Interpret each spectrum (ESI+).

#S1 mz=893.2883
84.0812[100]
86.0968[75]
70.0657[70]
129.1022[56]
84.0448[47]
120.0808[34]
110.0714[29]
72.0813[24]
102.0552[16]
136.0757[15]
Low-mass fragments fit 120.0808 C8H10N+, 110.0714 C5H8N3+, 102.0552 C4H8NO2+, 86.0968 C5H12N+, 84.0812 C5H10N+, 84.0448 C4H6NO+, 72.0813 C4H10N+, 70.0657 C4H8N+. Possible markers: 120.0808 (phenylalanine immonium), 110.0714 (histidine immonium), 86.0968 (leucine or isoleucine immonium). Retention 6.0 min.

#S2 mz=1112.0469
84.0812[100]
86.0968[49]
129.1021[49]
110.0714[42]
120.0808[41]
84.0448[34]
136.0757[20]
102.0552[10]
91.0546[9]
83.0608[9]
Low-mass fragments fit 120.0808 C8H10N+, 110.0714 C5H8N3+, 102.0552 C4H8NO2+, 91.0546 C7H7+, 86.0968 C5H12N+, 84.0812 C5H10N+, 84.0448 C4H6NO+, 83.0608 C4H7N2+. Possible markers: 120.0808 (phenylalanine immonium), 110.0714 (histidine immonium), 86.0968 (leucine or isoleucine immonium). Retention 6.1 min.

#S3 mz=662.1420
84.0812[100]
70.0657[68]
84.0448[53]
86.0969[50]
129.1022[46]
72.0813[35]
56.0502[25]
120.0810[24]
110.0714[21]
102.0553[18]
Low-mass fragments fit 120.0810 C8H10N+, 110.0714 C5H8N3+, 102.0553 C4H8NO2+, 86.0969 C5H12N+, 84.0812 C5H10N+, 84.0448 C4H6NO+, 72.0813 C4H10N+, 70.0657 C4H8N+, 56.0502 C3H6N+. Possible markers: 120.0810 (phenylalanine immonium), 110.0714 (histidine immonium), 86.0969 (leucine or isoleucine immonium). Retention 6.1 min.

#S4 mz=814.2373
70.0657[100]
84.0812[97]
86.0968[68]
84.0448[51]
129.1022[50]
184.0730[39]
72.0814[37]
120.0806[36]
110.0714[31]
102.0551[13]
Low-mass fragments fit 120.0806 C8H10N+, 110.0714 C5H8N3+, 102.0551 C4H8NO2+, 86.0968 C5H12N+, 84.0812 C5H10N+, 84.0448 C4H6NO+, 72.0814 C4H10N+, 70.0657 C4H8N+. Possible markers: 120.0806 (phenylalanine immonium), 110.0714 (histidine immonium), 84.0812 (lysine or pipecolate immonium). Retention 6.2 min.

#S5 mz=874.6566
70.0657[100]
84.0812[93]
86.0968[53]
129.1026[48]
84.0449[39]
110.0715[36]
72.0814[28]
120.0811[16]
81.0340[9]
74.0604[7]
Low-mass fragments fit 129.1026 C6H13N2O+, 120.0811 C8H10N+, 110.0715 C5H8N3+, 86.0968 C5H12N+, 84.0812 C5H10N+, 84.0449 C4H6NO+, 81.0340 C5H5O+, 74.0604 C3H8NO+, 72.0814 C4H10N+, 70.0657 C4H8N+. Possible markers: 120.0811 (phenylalanine immonium), 110.0715 (histidine immonium), 86.0968 (leucine or isoleucine immonium). Retention 6.2 min.

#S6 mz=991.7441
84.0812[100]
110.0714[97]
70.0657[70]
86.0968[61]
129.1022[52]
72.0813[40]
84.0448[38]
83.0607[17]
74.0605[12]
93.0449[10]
Low-mass fragments fit 110.0714 C5H8N3+, 93.0449 C5H5N2+, 86.0968 C5H12N+, 84.0812 C5H10N+, 84.0448 C4H6NO+, 83.0607 C4H7N2+, 74.0605 C3H8NO+, 72.0813 C4H10N+, 70.0657 C4H8N+. Possible markers: 110.0714 (histidine immonium), 86.0968 (leucine or isoleucine immonium), 84.0812 (lysine or pipecolate immonium). Retention 6.2 min.

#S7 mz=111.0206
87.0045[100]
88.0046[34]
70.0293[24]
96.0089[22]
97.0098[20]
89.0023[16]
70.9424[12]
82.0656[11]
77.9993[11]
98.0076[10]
Low-mass fragments fit 96.0089 C4H2NO2+. Retention 6.8 min.

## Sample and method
Organism or sample type: Mus musculus
Acquired on: Q Exactive Plus
Method: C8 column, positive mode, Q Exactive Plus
Strain: C3H/HeJ
Health: acute Chagas disease
Treatment: infected, carnitine
Time: 17 days after infection
Material: oesophagus
Title: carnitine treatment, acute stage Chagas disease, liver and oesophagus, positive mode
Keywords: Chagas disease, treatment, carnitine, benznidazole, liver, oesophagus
